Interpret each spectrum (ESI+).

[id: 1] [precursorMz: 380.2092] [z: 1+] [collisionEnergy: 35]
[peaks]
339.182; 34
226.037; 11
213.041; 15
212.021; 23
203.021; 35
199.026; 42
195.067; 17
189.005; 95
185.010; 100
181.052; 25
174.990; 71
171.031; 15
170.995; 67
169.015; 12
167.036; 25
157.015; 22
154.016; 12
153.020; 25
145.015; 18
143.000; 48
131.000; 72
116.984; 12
Likely metal adduct ion. RT = 686 s

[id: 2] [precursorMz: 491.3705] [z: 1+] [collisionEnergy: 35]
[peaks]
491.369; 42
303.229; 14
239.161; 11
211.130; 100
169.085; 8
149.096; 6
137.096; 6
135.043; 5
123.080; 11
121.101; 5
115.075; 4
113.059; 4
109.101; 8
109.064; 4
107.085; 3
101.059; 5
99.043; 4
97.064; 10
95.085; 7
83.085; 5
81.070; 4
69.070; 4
Small ions: 169.085 C9H13O3+, 149.096 C10H13O+, 137.096 C9H13O+, 123.080 C8H11O+, 121.101 C9H13+, 109.101 C8H13+, 97.064 C6H9O+, 95.085 C7H11+. Tentative formulas, best first: C28H52NaO5+ (score 0.17, explains 100%). RT = 686 s

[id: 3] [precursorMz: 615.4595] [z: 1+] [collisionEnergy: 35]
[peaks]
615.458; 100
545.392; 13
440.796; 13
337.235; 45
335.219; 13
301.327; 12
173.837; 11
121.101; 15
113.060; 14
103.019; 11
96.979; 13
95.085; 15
Tentative composition C36H64NaO6+. RT = 688 s.
Assigned peaks: 95.085 C7H11+ | 113.060 C6H9O2+ | 121.101 C9H13+ | 335.219 C18H32NaO4+ | 337.235 C18H34NaO4+ | 615.458 precursor

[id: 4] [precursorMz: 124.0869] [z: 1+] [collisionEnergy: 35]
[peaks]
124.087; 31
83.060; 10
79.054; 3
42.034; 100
[M+H]+ of C6H9N3; best candidate, uncertain: 3,3'-Iminobispropanenitrile, N#CCCNCCC#N. Likely class: Organonitrogen compounds. RT = 691 s.
Assigned peaks: 42.034 C2H4N+ loss of C4H6N2 | 83.060 C4H7N2+ loss of C2H3N | 124.087 precursor
Chance of each structure for C6H9N3 [M+H]+: 3,3'-Iminobispropanenitrile, N#CCCNCCC#N, p=58% | other, p=42%

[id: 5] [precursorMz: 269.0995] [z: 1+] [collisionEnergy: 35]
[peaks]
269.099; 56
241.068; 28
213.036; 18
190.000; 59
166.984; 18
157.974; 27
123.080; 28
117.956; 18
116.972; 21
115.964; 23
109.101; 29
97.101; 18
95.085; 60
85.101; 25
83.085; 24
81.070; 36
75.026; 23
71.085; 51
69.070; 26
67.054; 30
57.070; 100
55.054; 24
[M+H]+ of C17H16OS; best candidate, uncertain: 2,4-Diethyl-thioxanthen-9-one, CCc1cc(CC)c2sc3ccccc3c(=O)c2c1. A better scan would help confirm this. RT = 692 s.
Assigned peaks: 55.054 C4H7+ | 57.070 C4H9+ | 67.054 C5H7+ | 69.070 C5H9+ | 71.085 C5H11+ loss of C12H6OS | 75.026 C3H7S+ loss of C14H10O | 81.070 C6H9+ loss of C11H8OS | 83.085 C6H11+ loss of C11H6OS | 95.085 C7H11+ loss of C10H6OS | 123.080 C8H11O+ loss of C9H6S | 213.036 C13H9OS+ loss of C4H8 | 241.068 C15H13OS+ loss of C2H4 | 269.099 precursor
Chance of each structure for C17H16OS [M+H]+: 2,4-Diethyl-thioxanthen-9-one, CCc1cc(CC)c2sc3ccccc3c(=O)c2c1, p=70% | other, p=30%

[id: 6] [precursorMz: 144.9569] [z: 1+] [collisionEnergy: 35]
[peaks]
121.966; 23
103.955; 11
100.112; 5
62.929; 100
Likely inorganic or metal-containing ion. The spectrum may be mixed. RT = 695 s

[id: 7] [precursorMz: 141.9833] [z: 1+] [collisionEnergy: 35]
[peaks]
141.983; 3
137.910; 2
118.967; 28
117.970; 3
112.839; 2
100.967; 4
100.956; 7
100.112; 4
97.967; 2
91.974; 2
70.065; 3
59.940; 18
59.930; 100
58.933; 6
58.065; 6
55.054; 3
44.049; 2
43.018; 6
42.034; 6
Likely inorganic or metal-containing ion. RT = 696 s

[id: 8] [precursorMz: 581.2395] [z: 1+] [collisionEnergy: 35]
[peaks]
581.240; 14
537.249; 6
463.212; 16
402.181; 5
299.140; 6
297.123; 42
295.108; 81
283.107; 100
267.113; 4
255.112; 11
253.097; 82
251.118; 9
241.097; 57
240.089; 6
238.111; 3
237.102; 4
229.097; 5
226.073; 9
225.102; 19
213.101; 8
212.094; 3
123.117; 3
Likely formula C33H32N4O6 ([M+H]+, ion C33H33N4O6+). RT = 696 s.
Assigned peaks: 213.101 C13H13N2O+ | 225.102 C14H13N2O+ | 229.097 C13H13N2O2+ | 237.102 C15H13N2O+ | 241.097 C14H13N2O2+ | 251.118 C16H15N2O+ | 253.097 C15H13N2O2+ | 255.112 C15H15N2O2+ | 283.107 C16H15N2O3+ | 295.108 C17H15N2O3+ | 297.123 C17H17N2O3+ | 402.181 C24H24N3O3+ loss of C9H9NO3 | 463.212 C29H27N4O2+ loss of C4H6O4 | 537.249 C32H33N4O4+ loss of CO2 | 581.240 precursor
Chance of each structure for C33H32N4O6 [M+H]+: C#CC1=C(C)C(=O)NC1=Cc1[nH]c(C=C2N=C(C=C3NC(=O)C(C=C)=C3C)C(C)=C2CCC(=O)O)c(CCC(=O)O)c1C (in silico), p=7% | C=CC1=C(C)C(=Cc2[nH]c(C=C3NC(=O)C(C=CC(=O)O)=C3C)c(C)c2C=C)N=C1C=C1NC(=O)C(CCC(=O)O)=C1C (in silico), p=3% | other, p=90%

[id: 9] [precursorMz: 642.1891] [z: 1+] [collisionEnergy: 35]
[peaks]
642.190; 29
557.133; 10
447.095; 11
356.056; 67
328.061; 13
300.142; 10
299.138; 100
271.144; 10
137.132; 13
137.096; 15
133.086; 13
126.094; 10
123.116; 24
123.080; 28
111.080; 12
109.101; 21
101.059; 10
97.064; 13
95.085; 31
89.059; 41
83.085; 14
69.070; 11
Small ions: 137.132 C10H17+, 137.096 C9H13O+, 133.086 C6H13O3+, 123.116 C9H15+, 123.080 C8H11O+, 111.080 C7H11O+, 109.101 C8H13+, 101.059 C5H9O2+, 97.064 C6H9O+, 95.085 C7H11+, 89.059 C4H9O2+, 83.085 C6H11+, 69.070 C5H9+. RT = 696 s

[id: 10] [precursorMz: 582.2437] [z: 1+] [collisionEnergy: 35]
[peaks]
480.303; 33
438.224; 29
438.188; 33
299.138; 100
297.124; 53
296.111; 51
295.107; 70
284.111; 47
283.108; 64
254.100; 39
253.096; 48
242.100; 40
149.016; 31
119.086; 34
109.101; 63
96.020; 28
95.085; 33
Tentative composition C33H33N4O6+. What was isolated is the M+1 isotope of that ion. RT = 696 s

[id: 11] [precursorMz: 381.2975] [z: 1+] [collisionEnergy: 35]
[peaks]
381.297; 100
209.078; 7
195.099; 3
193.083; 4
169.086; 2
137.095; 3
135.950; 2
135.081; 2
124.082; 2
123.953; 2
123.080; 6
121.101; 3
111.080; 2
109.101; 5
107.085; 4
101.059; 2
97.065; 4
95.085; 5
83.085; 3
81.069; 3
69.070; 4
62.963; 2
The ion is C21H42NaO4+. Likely class: Glycerolipids. Another ion of the same compound would help confirm this. RT = 698 s.
Assigned peaks: 69.070 C5H9+ | 81.069 C6H9+ | 83.085 C6H11+ | 95.085 C7H11+ | 97.065 C6H9O+ | 101.059 C5H9O2+ | 107.085 C8H11+ | 109.101 C8H13+ | 111.080 C7H11O+ | 121.101 C9H13+ | 123.080 C8H11O+ | 135.081 C9H11O+ | 137.095 C9H13O+ | 195.099 C9H16NaO3+ loss of C12H26O | 381.297 precursor

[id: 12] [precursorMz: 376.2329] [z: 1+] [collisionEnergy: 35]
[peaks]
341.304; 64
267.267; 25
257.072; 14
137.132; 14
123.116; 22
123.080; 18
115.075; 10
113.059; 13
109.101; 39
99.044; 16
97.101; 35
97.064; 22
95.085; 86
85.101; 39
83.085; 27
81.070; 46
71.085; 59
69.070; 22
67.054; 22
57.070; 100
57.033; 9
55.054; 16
Likely formula C18H30O7 ([M+NH4]+, ion C18H34NO7+). A better scan would help confirm this. The spectrum may be mixed. RT = 698 s.
Assigned peaks: 55.054 C4H7+ | 57.033 C3H5O+ | 57.070 C4H9+ | 67.054 C5H7+ | 69.070 C5H9+ | 71.085 C5H11+ | 81.070 C6H9+ | 83.085 C6H11+ | 85.101 C6H13+ | 95.085 C7H11+ | 97.064 C6H9O+ | 97.101 C7H13+ | 99.044 C5H7O2+ | 109.101 C8H13+ | 113.059 C6H9O2+ | 115.075 C6H11O2+ | 123.080 C8H11O+ | 123.116 C9H15+ | 137.132 C10H17+

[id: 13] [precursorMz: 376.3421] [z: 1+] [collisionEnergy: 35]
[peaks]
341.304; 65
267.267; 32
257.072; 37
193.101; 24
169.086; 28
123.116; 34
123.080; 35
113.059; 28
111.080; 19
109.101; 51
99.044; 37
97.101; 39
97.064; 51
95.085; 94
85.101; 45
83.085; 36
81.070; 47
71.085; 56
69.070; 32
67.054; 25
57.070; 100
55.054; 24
Probably MG 18:0, C21H42O4, as [M+NH4]+. The spectrum may be mixed. RT = 700 s.
Assigned peaks: 55.054 C4H7+ | 57.070 C4H9+ | 67.054 C5H7+ | 69.070 C5H9+ | 71.085 C5H11+ | 81.070 C6H9+ | 83.085 C6H11+ | 85.101 C6H13+ | 95.085 C7H11+ | 97.064 C6H9O+ | 97.101 C7H13+ | 99.044 C5H7O2+ | 109.101 C8H13+ | 111.080 C7H11O+ | 113.059 C6H9O2+ | 123.080 C8H11O+ | 123.116 C9H15+ | 267.267 C18H35O+ loss of C3H11NO3 | 341.304 C21H41O3+ loss of H2O + NH3

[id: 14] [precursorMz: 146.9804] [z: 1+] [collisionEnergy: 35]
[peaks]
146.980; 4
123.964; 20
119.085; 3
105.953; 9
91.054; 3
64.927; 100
Likely inorganic or metal-containing ion. A better scan would help confirm this. RT = 702 s

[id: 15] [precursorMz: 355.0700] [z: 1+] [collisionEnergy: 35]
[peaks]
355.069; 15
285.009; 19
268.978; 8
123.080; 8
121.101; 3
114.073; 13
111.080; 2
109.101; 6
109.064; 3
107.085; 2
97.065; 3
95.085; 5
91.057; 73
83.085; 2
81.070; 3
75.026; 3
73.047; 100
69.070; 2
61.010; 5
Likely siloxane background ion. RT = 702 s

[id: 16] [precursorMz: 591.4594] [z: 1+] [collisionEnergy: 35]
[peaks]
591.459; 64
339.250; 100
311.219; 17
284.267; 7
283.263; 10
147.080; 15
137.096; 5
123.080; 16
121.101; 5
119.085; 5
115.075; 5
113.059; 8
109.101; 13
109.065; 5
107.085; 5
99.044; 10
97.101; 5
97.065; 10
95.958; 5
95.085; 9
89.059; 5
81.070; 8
Small ions: 137.096 C9H13O+, 123.080 C8H11O+, 121.101 C9H13+, 113.059 C6H9O2+, 109.101 C8H13+, 109.065 C7H9O+, 107.085 C8H11+, 99.044 C5H7O2+, 97.065 C6H9O+, 95.085 C7H11+, 89.059 C4H9O2+, 81.070 C6H9+. RT = 705 s

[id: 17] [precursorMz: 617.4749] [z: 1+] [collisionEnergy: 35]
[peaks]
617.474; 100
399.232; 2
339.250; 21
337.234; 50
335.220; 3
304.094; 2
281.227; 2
Tentative composition C36H66NaO6+. RT = 707 s.
Assigned peaks: 335.220 C20H31O4+ | 337.234 C18H34NaO4+ | 339.250 C18H36NaO4+ | 617.474 precursor

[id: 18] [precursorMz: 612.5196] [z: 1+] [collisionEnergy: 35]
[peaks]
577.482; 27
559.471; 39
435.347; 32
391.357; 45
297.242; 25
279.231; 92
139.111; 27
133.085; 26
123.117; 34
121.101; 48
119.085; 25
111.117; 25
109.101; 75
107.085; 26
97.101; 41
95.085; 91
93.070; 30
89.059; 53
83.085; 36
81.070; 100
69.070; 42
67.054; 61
Probably FA 36:3;O4, C36H66O6, as [M+NH4]+. RT = 708 s.
Assigned peaks: 67.054 C5H7+ | 69.070 C5H9+ | 81.070 C6H9+ | 83.085 C6H11+ | 93.070 C7H9+ | 95.085 C7H11+ | 97.101 C7H13+ | 107.085 C8H11+ | 109.101 C8H13+ | 111.117 C8H15+ | 119.085 C9H11+ | 121.101 C9H13+ | 123.117 C9H15+ | 139.111 C9H15O+ | 279.231 C18H31O2+ | 297.242 C18H33O3+ | 391.357 C26H47O2+ | 559.471 C36H63O4+ loss of 2 H2O + NH3 | 577.482 C36H65O5+ loss of H2O + NH3

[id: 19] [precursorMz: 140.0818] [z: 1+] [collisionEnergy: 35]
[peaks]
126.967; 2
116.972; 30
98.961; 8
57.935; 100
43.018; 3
Likely formula C6H9N3O ([M+H]+, ion C6H10N3O+). Some main peaks are unassigned, so the spectrum may be mixed. RT = 709 s

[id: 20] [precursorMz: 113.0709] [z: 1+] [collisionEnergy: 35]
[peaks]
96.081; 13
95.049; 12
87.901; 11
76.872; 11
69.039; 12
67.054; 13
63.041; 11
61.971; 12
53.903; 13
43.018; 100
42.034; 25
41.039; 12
The ion is C5H9N2O+. A better scan would help confirm this. RT = 709 s.
Assigned peaks: 41.039 C3H5+ loss of C2H4N2O | 42.034 C2H4N+ loss of C3H5NO | 43.018 C2H3O+ loss of C3H6N2

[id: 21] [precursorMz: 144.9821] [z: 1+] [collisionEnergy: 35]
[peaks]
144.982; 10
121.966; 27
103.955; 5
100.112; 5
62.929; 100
Likely inorganic or metal-containing ion. RT = 709 s

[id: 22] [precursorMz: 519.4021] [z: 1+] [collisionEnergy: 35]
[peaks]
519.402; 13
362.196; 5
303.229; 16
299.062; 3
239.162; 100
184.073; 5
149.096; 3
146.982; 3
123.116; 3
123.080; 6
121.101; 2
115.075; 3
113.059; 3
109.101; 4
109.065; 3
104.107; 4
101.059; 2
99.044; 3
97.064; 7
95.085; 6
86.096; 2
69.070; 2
Small ions: 123.080 C8H11O+, 97.064 C6H9O+, 95.085 C7H11+. RT = 715 s

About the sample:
Source: Homo sapiens
MS platform: Thermo Orbitrap Fusion Lumos Tribrid
Method: reversed-phase positive
Time: day 28 after CAR T infusion
Treatment: CD19 CAR T cell therapy
Material: bone marrow serum
Clinical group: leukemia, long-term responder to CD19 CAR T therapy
Sample metadata: sample source: Bone marrow serum
Dataset: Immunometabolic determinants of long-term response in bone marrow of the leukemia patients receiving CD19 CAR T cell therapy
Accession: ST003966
